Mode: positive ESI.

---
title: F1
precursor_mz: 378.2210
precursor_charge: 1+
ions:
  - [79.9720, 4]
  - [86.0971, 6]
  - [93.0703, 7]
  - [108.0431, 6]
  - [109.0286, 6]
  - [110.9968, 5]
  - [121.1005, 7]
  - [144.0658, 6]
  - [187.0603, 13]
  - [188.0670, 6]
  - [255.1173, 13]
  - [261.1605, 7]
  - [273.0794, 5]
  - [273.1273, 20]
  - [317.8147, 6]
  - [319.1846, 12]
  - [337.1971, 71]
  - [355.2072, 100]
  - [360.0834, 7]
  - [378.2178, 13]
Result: Low-mass fragments fit 144.0658 C6H10NO3+, 109.0286 C6H5O2+, 93.0703 C7H9+, 86.0971 C5H12N+. RT = 11.4 min

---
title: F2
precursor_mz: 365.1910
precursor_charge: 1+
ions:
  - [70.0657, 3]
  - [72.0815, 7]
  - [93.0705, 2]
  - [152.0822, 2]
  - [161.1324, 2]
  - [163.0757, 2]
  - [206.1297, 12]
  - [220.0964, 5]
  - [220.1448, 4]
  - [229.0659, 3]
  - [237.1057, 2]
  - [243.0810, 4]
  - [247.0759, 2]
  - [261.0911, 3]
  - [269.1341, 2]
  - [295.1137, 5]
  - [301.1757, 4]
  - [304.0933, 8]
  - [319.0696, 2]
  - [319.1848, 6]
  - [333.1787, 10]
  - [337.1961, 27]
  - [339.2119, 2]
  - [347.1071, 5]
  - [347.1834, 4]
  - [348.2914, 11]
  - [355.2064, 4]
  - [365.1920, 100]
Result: Mass differences fit CH2O2 + H2O to 301.1757. Low-mass fragments fit 152.0822 C7H10N3O+, 93.0705 C7H9+, 72.0815 C4H10N+, 70.0657 C4H8N+. RT = 11.4 min

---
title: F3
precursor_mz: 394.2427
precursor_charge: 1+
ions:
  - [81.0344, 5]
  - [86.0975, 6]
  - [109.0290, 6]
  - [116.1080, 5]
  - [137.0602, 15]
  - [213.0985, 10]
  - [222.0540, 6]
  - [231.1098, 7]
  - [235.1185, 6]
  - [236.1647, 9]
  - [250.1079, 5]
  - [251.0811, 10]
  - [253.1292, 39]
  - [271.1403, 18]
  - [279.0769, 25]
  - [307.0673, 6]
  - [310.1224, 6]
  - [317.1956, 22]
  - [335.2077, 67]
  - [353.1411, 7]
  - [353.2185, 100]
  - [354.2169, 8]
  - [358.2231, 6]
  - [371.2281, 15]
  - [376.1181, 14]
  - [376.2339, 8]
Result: Candidate ion formulas, none certain: C18H36NO8+ (52% of fragment height). Under C18H36NO8+: main product ions: 376.2339 C18H34NO7+, 358.2231 C18H32NO6+, 353.2185 C16H33O8+, 335.2077 C16H31O7+, 271.1403 C10H23O8+, 253.1292 C10H21O7+, 235.1185 C10H19O6+, 213.0985 C7H17O7+, 137.0602 C8H9O2+, 116.1080 C6H14NO+, 109.0290 C6H5O2+, 86.0975 C5H12N+, 81.0344 C5H5O+. RT = 11.4 min

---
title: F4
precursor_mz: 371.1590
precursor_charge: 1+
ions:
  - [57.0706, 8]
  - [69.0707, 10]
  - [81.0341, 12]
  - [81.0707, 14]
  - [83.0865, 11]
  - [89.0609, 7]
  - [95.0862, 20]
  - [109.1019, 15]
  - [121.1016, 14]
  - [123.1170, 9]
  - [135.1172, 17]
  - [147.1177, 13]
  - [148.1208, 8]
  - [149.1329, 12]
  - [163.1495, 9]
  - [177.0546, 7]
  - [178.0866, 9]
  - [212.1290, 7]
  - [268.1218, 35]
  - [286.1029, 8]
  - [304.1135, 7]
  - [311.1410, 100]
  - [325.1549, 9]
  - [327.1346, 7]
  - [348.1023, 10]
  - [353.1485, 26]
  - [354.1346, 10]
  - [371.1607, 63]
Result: Candidate ion formulas, none certain: C20H23N2O5+ (78% of fragment height). Top candidate: [M+H]+ of C20H22N2O5. Under C20H23N2O5+: fragment formulas: 354.1346 C20H20NO5+, 327.1346 C18H19N2O4+, 311.1410 C18H19N2O3+, 212.1290 C11H18NO3+, 178.0866 C10H12NO2+, 177.0546 C10H9O3+, 163.1495 C12H19+, 149.1329 C11H17+, 147.1177 C11H15+, 135.1172 C10H15+, 123.1170 C9H15+, 121.1016 C9H13+, 109.1019 C8H13+, 95.0862 C7H11+, 83.0865 C6H11+, 81.0707 C6H9+, 81.0341 C5H5O+, 69.0707 C5H9+, 57.0706 C4H9+. RT = 11.4 min

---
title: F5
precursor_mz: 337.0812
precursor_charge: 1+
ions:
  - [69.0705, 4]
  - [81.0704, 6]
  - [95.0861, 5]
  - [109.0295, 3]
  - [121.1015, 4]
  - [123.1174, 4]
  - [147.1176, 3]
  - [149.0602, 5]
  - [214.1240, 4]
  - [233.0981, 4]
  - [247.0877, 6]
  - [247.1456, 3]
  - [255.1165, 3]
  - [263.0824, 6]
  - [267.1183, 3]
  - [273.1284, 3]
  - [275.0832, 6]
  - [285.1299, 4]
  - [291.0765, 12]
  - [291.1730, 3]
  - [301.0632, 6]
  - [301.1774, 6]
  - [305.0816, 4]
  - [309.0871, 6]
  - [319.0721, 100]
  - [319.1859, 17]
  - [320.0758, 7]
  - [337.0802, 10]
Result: Mass differences fit H2O to 319.0721, CH2O2 to 291.0765. Candidate ion formulas, none certain: C18H13N2O5+ (55% of fragment height); C9H23O9P2+ (60% of fragment height); C10H17N4O7S+ (60% of fragment height). Top candidate: [M+H]+ of C18H12N2O5. Under C18H13N2O5+: main product ions: 319.0721 C18H11N2O4+, 275.0832 C17H11N2O2+, 263.0824 C16H11N2O2+, 247.0877 C16H11N2O+. RT = 11.5 min

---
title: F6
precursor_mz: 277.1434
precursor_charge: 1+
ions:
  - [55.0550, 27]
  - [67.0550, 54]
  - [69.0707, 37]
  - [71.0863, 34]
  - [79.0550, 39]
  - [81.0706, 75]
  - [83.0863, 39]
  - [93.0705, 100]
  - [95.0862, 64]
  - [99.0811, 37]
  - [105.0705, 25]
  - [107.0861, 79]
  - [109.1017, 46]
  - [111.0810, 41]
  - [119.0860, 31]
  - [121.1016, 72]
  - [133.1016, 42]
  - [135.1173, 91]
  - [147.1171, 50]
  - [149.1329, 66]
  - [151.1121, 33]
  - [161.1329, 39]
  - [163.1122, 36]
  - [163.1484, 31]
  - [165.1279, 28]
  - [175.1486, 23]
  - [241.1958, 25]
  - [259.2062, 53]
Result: Ion formula probably C16H21O4+. RT = 11.5 min.
Peak assignments: 55.0550 C4H7+; 67.0550 C5H7+; 69.0707 C5H9+; 71.0863 C5H11+; 79.0550 C6H7+ loss of C10H14O4; 81.0706 C6H9+ loss of C10H12O4; 83.0863 C6H11+ loss of C10H10O4; 93.0705 C7H9+ loss of C9H12O4; 95.0862 C7H11+ loss of C9H10O4; 99.0811 C6H11O+ loss of C10H10O3; 105.0705 C8H9+ loss of C8H12O4; 107.0861 C8H11+ loss of C8H10O4; 109.1017 C8H13+ loss of C8H8O4; 111.0810 C7H11O+ loss of C9H10O3; 119.0860 C9H11+ loss of C7H10O4; 121.1016 C9H13+ loss of C7H8O4; 133.1016 C10H13+ loss of C6H8O4; 135.1173 C10H15+ loss of C6H6O4; 147.1171 C11H15+ loss of C5H6O4; 149.1329 C11H17+ loss of C5H4O4; 151.1121 C10H15O+ loss of C6H6O3; 161.1329 C12H17+ loss of C4H4O4; 163.1122 C11H15O+ loss of C5H6O3; 163.1484 C12H19+ loss of C4H2O4; 165.1279 C11H17O+ loss of C5H4O3; 175.1486 C13H19+ loss of C3H2O4

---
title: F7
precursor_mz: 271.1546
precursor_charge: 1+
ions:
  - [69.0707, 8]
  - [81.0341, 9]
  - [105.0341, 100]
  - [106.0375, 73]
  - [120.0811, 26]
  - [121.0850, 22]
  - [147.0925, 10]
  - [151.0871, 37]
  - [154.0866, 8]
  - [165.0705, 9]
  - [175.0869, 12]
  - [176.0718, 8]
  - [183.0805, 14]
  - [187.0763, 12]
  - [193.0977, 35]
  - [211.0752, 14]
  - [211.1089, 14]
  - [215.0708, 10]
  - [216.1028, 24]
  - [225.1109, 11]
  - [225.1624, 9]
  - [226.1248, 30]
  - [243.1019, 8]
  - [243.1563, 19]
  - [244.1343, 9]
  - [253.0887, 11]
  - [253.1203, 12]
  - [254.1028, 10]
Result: Low-mass fragments fit 151.0871 C8H11N2O+, 147.0925 C9H11N2+, 120.0811 C8H10N+, 81.0341 C5H5O+, 69.0707 C5H9+. RT = 11.5 min

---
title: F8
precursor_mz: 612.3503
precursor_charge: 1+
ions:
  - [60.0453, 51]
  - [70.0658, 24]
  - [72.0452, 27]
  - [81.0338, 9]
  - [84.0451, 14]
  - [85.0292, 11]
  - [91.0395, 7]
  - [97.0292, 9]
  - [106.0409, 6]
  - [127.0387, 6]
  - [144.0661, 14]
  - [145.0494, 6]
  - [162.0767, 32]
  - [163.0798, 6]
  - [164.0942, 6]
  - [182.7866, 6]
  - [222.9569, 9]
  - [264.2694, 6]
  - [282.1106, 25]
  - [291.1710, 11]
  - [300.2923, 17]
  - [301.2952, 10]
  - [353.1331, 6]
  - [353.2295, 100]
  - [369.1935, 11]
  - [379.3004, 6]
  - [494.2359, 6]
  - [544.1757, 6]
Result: Low-mass fragments fit 164.0942 C7H10N5+, 162.0767 C6H12NO4+, 144.0661 C6H10NO3+, 106.0409 C5H4N3+, 97.0292 C5H5O2+, 91.0395 C3H7O3+, 85.0292 C4H5O2+, 84.0451 C4H6NO+, 81.0338 C5H5O+, 72.0452 C3H6NO+, 70.0658 C4H8N+. RT = 11.5 min

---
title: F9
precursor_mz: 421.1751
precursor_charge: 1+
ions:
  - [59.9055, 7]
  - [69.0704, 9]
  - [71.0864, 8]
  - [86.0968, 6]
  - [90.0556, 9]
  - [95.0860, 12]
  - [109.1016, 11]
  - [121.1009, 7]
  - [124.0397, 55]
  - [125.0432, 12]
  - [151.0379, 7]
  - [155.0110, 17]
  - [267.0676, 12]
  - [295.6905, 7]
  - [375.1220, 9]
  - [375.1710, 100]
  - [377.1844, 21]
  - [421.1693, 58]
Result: Mass differences fit CH2O2 to 375.1710. Low-mass fragments fit 124.0397 C6H6NO2+, 109.1016 C8H13+, 95.0860 C7H11+, 90.0556 C3H8NO2+, 86.0968 C5H12N+, 71.0864 C5H11+, 69.0704 C5H9+. RT = 11.5 min

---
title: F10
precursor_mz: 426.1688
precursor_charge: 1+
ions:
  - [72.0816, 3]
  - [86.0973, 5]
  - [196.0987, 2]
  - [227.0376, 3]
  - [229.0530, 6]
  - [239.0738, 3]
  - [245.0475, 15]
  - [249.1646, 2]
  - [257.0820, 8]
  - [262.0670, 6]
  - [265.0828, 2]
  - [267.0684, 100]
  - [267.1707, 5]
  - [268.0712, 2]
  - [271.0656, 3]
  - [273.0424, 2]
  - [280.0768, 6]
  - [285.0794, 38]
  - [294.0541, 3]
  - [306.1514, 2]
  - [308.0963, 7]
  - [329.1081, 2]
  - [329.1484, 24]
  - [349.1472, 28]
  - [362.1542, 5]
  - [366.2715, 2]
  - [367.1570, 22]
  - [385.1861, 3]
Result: Low-mass fragments fit 86.0973 C5H12N+. Candidate ion formulas, none certain: C19H28N3O6S+ (87% of fragment height). RT = 11.5 min

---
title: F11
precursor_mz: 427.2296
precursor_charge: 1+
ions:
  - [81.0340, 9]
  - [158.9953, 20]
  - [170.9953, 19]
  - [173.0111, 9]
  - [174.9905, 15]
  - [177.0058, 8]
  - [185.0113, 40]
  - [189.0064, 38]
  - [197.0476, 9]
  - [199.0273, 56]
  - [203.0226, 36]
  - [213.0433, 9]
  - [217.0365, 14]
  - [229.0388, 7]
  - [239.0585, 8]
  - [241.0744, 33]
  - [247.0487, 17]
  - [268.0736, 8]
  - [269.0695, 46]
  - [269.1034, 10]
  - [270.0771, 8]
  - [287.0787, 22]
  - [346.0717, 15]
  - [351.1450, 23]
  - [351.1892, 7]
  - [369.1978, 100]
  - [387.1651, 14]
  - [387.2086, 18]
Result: Low-mass fragments fit 81.0340 C5H5O+. RT = 11.5 min

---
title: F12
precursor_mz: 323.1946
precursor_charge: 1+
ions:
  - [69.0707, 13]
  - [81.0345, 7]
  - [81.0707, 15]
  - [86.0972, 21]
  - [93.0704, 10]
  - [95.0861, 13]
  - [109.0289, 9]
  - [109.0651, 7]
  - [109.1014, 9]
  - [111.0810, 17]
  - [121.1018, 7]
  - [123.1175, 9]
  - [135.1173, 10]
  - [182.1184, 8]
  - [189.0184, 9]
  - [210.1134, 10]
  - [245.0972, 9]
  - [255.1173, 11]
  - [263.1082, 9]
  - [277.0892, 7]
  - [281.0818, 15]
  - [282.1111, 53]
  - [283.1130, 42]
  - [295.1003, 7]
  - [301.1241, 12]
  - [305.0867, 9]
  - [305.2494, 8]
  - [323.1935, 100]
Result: Low-mass fragments fit 135.1173 C10H15+, 123.1175 C9H15+, 121.1018 C9H13+, 111.0810 C7H11O+, 109.1014 C8H13+, 109.0651 C7H9O+, 109.0289 C6H5O2+, 95.0861 C7H11+, 93.0704 C7H9+, 86.0972 C5H12N+, 81.0707 C6H9+, 69.0707 C5H9+. RT = 11.5 min

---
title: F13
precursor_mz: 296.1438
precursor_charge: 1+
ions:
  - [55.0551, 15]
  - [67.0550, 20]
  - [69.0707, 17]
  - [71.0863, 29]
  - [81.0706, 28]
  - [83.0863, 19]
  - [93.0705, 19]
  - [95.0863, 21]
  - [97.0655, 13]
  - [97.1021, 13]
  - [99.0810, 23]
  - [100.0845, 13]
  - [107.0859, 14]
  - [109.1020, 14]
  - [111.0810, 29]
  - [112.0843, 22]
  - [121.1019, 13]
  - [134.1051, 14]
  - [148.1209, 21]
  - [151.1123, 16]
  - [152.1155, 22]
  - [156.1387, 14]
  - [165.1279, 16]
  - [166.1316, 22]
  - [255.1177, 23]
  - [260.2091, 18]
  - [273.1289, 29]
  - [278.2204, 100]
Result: Low-mass fragments fit 165.1279 C11H17O+, 156.1387 C9H18NO+, 151.1123 C10H15O+, 121.1019 C9H13+, 111.0810 C7H11O+, 109.1020 C8H13+, 107.0859 C8H11+, 99.0810 C6H11O+, 97.1021 C7H13+, 97.0655 C6H9O+, 95.0863 C7H11+, 93.0705 C7H9+, 83.0863 C6H11+, 81.0706 C6H9+, 71.0863 C5H11+, 69.0707 C5H9+, 67.0550 C5H7+. RT = 11.5 min

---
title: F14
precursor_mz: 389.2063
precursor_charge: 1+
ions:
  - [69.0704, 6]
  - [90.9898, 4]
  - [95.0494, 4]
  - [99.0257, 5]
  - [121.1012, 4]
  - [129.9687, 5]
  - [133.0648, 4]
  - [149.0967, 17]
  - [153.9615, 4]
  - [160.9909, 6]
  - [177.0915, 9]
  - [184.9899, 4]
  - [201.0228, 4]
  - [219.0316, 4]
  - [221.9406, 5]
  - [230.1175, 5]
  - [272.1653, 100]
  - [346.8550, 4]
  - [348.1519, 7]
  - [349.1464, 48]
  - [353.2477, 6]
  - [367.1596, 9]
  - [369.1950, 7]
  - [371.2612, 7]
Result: Low-mass fragments fit 149.0967 C10H13O+, 69.0704 C5H9+. RT = 11.5 min

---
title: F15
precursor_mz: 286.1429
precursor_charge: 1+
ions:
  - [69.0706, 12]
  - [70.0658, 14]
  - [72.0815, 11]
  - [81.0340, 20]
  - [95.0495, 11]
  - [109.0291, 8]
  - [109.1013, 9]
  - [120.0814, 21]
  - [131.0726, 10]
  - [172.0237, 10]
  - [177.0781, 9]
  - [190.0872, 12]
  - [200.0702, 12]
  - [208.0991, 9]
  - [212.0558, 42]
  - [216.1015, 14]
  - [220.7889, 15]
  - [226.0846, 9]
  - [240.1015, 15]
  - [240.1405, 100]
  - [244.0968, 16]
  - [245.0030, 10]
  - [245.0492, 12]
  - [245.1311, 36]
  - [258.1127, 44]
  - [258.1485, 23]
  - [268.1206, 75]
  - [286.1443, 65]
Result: Mass differences fit CO to 258.1485, C2H4 to 258.1127, C3H6 to 244.0968, C2H6O to 240.1015. Low-mass fragments fit 120.0814 C8H10N+, 109.1013 C8H13+, 109.0291 C6H5O2+, 95.0495 C6H7O+, 81.0340 C5H5O+, 72.0815 C4H10N+, 70.0658 C4H8N+, 69.0706 C5H9+. RT = 11.5 min

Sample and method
Source given for the study: cereal vinegar sediment (food)
Instrument: Q Exactive HF-X
This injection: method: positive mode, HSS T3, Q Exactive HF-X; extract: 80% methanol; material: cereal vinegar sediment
Title: LC-MS raw data for cereal vinegar sediments
Tags: cereal vinegar sediment, LC-MS
MassIVE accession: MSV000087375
